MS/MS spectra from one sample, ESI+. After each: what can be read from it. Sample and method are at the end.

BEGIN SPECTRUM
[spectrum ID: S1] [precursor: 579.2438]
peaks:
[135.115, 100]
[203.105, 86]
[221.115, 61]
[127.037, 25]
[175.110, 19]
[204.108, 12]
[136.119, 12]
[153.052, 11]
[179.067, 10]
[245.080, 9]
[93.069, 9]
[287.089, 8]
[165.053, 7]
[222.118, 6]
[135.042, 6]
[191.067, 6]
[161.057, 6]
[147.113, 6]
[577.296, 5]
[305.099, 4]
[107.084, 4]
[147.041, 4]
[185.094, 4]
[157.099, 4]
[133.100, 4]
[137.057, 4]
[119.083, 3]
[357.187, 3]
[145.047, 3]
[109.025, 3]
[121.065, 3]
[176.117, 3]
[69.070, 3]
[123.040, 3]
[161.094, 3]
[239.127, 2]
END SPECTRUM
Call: Tentative composition C29H39O12+. This scan alone may not settle the call. Observed at 342 s.
Assigned peaks: 305.099 = C16H17O6+ | 287.089 = C16H15O5+ | 245.080 = C14H13O4+ | 221.115 = C13H17O3+ | 203.105 = C13H15O2+ | 191.067 = C11H11O3+ | 185.094 = C13H13O+ | 179.067 = C10H11O3+ | 175.110 = C12H15O+ | 165.053 = C9H9O3+ | 161.057 = C10H9O2+ | 157.099 = C12H13+ | 153.052 = C8H9O3+ | 147.113 = C11H15+ | 147.041 = C9H7O2+ | 135.115 = C10H15+ | 135.042 = C8H7O2+ | 127.037 = C6H7O3+ | 107.084 = C8H11+ | 93.069 = C7H9+

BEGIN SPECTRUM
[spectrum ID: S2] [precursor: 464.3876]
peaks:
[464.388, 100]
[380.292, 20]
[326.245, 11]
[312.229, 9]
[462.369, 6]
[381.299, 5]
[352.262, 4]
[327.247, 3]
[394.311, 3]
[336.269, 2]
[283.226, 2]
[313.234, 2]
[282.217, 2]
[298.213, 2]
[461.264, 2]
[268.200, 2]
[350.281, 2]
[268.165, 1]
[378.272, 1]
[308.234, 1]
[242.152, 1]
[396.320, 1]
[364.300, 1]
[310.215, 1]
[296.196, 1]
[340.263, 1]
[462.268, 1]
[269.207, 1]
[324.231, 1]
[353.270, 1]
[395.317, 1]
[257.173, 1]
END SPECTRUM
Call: C32H50NO+; most likely C32H49NO as [M+H]+. No structure assigned. Observed at 473 s.
Assigned peaks: 464.388 = C32H50NO+ (precursor) | 396.320 = C27H42NO+ (loss of C5H8) | 380.292 = C26H38NO+ (loss of C6H12) | 378.272 = C26H36NO+ (loss of C6H14) | 364.300 = C26H38N+ (loss of C6H12O) | 352.262 = C24H34NO+ (loss of C8H16) | 350.281 = C25H36N+ (loss of C7H14O) | 340.263 = C23H34NO+ (loss of C9H16) | 326.245 = C22H32NO+ (loss of C10H18) | 324.231 = C22H30NO+ (loss of C10H20) | 312.229 = C21H30NO+ (loss of C11H20) | 310.215 = C21H28NO+ (loss of C11H22) | 308.234 = C22H30N+ (loss of C10H20O) | 298.213 = C20H28NO+ (loss of C12H22) | 296.196 = C20H26NO+ (loss of C12H24) | 282.217 = C20H28N+ (loss of C12H22O) | 268.200 = C19H26N+ (loss of C13H24O) | 268.165 = C18H22NO+ (loss of C14H28) | 242.152 = C16H20NO+

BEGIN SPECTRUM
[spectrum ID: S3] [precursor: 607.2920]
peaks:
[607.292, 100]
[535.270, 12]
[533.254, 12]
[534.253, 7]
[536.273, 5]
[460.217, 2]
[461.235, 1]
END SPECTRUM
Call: Tentative composition C36H39N4O5+. This ion alone may not settle the call. Observed at 540 s.
Assigned peaks: 534.253 = C35H36NO4+ (loss of CH3N3O) | 533.254 = C33H33N4O3+ (loss of C3H6O2) | 461.235 = C28H33N2O4+ (loss of C8H6N2O)

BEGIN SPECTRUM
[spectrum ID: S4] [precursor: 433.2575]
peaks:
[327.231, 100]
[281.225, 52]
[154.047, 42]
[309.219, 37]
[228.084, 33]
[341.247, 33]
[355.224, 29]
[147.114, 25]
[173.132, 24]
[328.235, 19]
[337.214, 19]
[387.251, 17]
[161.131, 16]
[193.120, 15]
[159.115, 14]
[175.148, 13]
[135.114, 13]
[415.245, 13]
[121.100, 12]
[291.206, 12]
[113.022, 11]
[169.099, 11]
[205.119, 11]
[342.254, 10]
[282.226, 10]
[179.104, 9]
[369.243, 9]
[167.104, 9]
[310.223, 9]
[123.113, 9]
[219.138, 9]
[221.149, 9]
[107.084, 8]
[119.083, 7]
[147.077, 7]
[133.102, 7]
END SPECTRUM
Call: C25H37O6+; most likely C25H36O6 as [M+H]+. No structure assigned. Observed at 411 s.
Assigned peaks: 415.245 = C25H35O5+ (loss of H2O) | 387.251 = C24H35O4+ (loss of CH2O2) | 355.224 = C23H31O3+ (loss of C2H6O3) | 341.247 = C23H33O2+ (loss of C2H4O4) | 337.214 = C23H29O2+ (loss of C2H8O4) | 327.231 = C22H31O2+ (loss of C3H6O4) | 309.219 = C22H29O+ (loss of C3H8O5) | 291.206 = C22H27+ (loss of C3H10O6) | 281.225 = C21H29+ (loss of C4H8O6) | 221.149 = C14H21O2+ | 205.119 = C13H17O2+ | 193.120 = C12H17O2+ | 179.104 = C11H15O2+ | 175.148 = C13H19+ | 173.132 = C13H17+ | 169.099 = C13H13+ | 167.104 = C10H15O2+ | 161.131 = C12H17+ | 159.115 = C12H15+ | 147.114 = C11H15+ | 147.077 = C10H11O+ | 135.114 = C10H15+ | 121.100 = C9H13+ | 119.083 = C9H11+ | 113.022 = C5H5O3+ | 107.084 = C8H11+

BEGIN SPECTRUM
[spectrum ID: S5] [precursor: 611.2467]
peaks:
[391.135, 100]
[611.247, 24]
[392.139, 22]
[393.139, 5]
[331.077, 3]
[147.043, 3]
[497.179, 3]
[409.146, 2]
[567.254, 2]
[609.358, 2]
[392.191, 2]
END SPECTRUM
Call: Tentative composition C31H40NaO11+. This ion alone may not settle the call. Observed at 373 s.

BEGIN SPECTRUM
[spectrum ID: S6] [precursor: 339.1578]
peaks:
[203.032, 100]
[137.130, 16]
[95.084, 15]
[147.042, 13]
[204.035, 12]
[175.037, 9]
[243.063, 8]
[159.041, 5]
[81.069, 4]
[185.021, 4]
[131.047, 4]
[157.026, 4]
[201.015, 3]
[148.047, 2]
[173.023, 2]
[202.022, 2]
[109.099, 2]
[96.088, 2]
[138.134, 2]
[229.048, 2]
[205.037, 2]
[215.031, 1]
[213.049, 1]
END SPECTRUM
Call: [M+H]+ of C21H22O4; probably 8-geranyloxypsoralen, CC(C)=CCCC(C)=CCOc1c2occc2cc2ccc(=O)oc12 or a near isomer. Likely class: Coumarins and derivatives. Observed at 459 s.
Assigned peaks: 243.063 = C14H11O4+ (loss of C7H12) | 203.032 = C11H7O4+ (loss of C10H16) | 175.037 = C10H7O3+ (loss of C11H16O) | 159.041 = C10H7O2+ (loss of C11H16O2) | 147.042 = C9H7O2+ (loss of C12H16O2) | 137.130 = C10H17+ | 95.084 = C7H11+ | 81.069 = C6H9+
Chance of each structure for C21H22O4 [M+H]+: 8-geranyloxypsoralen, CC(C)=CCCC(C)=CCOc1c2occc2cc2ccc(=O)oc12, p=0.26 | CC1=C(COc2c3occc3cc3ccc(=O)oc23)CC(C)(C)CC1, p=0.08 | other, p=0.66

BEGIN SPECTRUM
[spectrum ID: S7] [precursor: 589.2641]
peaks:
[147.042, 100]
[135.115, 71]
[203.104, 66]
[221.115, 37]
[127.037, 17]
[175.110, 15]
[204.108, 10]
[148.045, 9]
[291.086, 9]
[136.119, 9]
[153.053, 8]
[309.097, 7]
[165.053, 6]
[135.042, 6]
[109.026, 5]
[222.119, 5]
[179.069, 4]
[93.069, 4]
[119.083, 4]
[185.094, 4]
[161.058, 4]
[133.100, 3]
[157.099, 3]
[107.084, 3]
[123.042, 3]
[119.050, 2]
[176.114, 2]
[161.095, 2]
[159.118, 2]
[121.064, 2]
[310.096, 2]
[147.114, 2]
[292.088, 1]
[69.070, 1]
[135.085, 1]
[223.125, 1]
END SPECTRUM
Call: Tentative composition C31H41O11+. Observed at 372 s.
Assigned peaks: 309.097 = C15H17O7+ | 221.115 = C13H17O3+ | 203.104 = C13H15O2+ | 179.069 = C10H11O3+ | 175.110 = C12H15O+ | 165.053 = C9H9O3+ | 153.053 = C8H9O3+ | 147.042 = C9H7O2+ | 135.115 = C10H15+ | 135.042 = C8H7O2+ | 127.037 = C6H7O3+ | 109.026 = C6H5O2+

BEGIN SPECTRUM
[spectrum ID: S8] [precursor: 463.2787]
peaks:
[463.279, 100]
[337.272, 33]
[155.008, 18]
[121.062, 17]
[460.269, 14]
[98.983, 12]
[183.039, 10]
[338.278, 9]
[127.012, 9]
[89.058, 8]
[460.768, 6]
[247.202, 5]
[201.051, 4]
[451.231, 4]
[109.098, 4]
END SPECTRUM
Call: [M+H]+ of C23H43O7P; a weak lead is CCCCCC=CCC=CCCCCCCCC(=O)OCC(O)COP(=O)(O)OCC or something close to it. Likely class: Glycerophospholipids. This scan alone may not settle the call. Observed at 452 s.
Assigned peaks: 463.279 = C23H44O7P+ (precursor) | 337.272 = C21H37O3+ (loss of C2H7O4P) | 247.202 = C17H27O+ | 183.039 = C5H12O5P+ | 155.008 = C3H8O5P+ | 127.012 = C2H8O4P+ | 121.062 = C8H9O+ | 109.098 = C8H13+ | 98.983 = H4O4P+ | 89.058 = C4H9O2+
Chance of each structure for C23H43O7P [M+H]+: CCCCCC=CCC=CCCCCCCCC(=O)OCC(O)COP(=O)(O)OCC, p=0.37 | CCCCCC=CCC=CCCCCCCCC(=O)OC(CO)COP(=O)(O)OCC (in silico), p=0.05 | other, p=0.58

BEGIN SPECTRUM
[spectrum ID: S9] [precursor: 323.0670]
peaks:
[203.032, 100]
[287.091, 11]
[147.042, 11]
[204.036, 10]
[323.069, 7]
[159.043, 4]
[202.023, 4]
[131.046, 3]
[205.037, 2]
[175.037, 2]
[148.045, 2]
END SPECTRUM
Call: [M+H]+ of C16H15ClO5; best candidate, uncertain: CC(C)(Cl)C(O)COc1c2ccoc2cc2oc(=O)ccc12. Likely class: Coumarins and derivatives. Observed at 351 s.
Assigned peaks: 287.091 = C16H15O5+ (loss of HCl) | 203.032 = C11H7O4+ (loss of C5H9ClO) | 147.042 = C9H7O2+ (loss of C7H9ClO3)
Chance of each structure for C16H15ClO5 [M+H]+: CC(C)(Cl)C(O)COc1c2ccoc2cc2oc(=O)ccc12, p=0.56 | CC(C)(Cl)C(O)COc1coc2cc3oc(=O)ccc3cc12 (in silico), p=0.03 | other, p=0.41

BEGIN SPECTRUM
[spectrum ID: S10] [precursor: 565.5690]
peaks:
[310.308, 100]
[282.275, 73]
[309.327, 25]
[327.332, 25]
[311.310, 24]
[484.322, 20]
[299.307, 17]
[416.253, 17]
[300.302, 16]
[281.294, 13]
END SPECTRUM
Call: [M+H]+ of C36H72N2O2; a weak lead is N-[2-(hexadecanoylamino)ethyl]octadecanamide, CCCCCCCCCCCCCCCCCC(=O)NCCNC(=O)CCCCCCCCCCCCCCC or something close to it. Observed at 507 s.
Assigned peaks: 327.332 = C20H43N2O+ | 310.308 = C20H40NO+ | 282.275 = C18H36NO+ | 281.294 = C18H37N2+
Chance of each structure for C36H72N2O2 [M+H]+: N-[2-(hexadecanoylamino)ethyl]octadecanamide, CCCCCCCCCCCCCCCCCC(=O)NCCNC(=O)CCCCCCCCCCCCCCC, p=0.42 | other, p=0.58

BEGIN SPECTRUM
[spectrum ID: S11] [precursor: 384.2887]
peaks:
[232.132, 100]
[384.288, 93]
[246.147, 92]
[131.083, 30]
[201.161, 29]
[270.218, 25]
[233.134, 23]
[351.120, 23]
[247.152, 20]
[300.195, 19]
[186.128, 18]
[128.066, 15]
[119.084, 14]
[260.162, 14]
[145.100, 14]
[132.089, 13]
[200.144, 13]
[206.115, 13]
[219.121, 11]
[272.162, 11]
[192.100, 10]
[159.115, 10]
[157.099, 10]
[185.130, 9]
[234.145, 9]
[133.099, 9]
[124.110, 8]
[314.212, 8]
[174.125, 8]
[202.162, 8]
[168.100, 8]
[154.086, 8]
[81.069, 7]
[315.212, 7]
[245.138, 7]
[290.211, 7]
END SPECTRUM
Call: Tentative composition C25H38NO2+. Observed at 393 s.
Assigned peaks: 384.288 = C25H38NO2+ (precursor) | 300.195 = C19H26NO2+ (loss of C6H12) | 290.211 = C18H28NO2+ (loss of C7H10) | 272.162 = C17H22NO2+ (loss of C8H16) | 270.218 = C19H28N+ (loss of C6H10O2) | 260.162 = C16H22NO2+ (loss of C9H16) | 246.147 = C15H20NO2+ (loss of C10H18) | 234.145 = C14H20NO2+ (loss of C11H18) | 232.132 = C14H18NO2+ (loss of C11H20) | 206.115 = C12H16NO2+ (loss of C13H22) | 201.161 = C15H21+ (loss of C10H17NO2) | 192.100 = C11H14NO2+ (loss of C14H24) | 185.130 = C14H17+ (loss of C11H21NO2) | 174.125 = C12H16N+ | 168.100 = C9H14NO2+ | 159.115 = C12H15+ | 157.099 = C12H13+ | 145.100 = C11H13+ | 133.099 = C10H13+ | 131.083 = C10H11+ | 124.110 = C8H14N+ | 119.084 = C9H11+ | 81.069 = C6H9+

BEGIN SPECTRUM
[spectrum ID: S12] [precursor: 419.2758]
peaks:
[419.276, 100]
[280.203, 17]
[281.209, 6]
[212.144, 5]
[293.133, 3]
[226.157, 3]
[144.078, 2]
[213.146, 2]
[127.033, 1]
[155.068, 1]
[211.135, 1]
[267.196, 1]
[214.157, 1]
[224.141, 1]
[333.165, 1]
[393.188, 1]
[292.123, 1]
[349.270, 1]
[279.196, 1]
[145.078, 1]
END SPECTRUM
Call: [M+Na]+ of C23H40O5; a weak lead is nonoxynol 4, CCCCCCCCCc1ccc(OCCOCCOCCOCCO)cc1 or something close to it. This ion alone may not settle the call. Observed at 460 s.
Assigned peaks: 419.276 = C23H40NaO5+ (precursor) | 333.165 = C17H26NaO5+ (loss of C6H14) | 293.133 = C14H22NaO5+ (loss of C9H18) | 127.033 = C4H8NaO3+

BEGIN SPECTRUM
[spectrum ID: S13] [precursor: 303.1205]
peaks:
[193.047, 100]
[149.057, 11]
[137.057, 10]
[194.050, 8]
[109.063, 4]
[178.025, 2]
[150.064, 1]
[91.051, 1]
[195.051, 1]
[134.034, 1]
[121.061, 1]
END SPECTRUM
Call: Tentative composition C15H20NaO5+. Observed at 392 s.
Assigned peaks: 193.047 = C10H9O4+ (loss of C5H11NaO) | 109.063 = C7H9O+ (loss of C8H11NaO4)

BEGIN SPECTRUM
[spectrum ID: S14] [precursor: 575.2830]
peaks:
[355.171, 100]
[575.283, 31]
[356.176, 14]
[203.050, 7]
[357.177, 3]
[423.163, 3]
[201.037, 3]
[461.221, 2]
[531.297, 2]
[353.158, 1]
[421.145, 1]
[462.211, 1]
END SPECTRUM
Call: Tentative composition C29H44NaO10+. Observed at 357 s.

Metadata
Source given for the study: food metagenome
MS platform: maXis
This injection: extract: ethanol-water (19:1); setting: solid material, frozen; material: Lime_peel; method: C18 reverse phase UHPLC, ESI positive, Bruker maXis impact HD; food category: food_source_plant
Project: GFOP - Food - Beverage - Data set 1
Keywords: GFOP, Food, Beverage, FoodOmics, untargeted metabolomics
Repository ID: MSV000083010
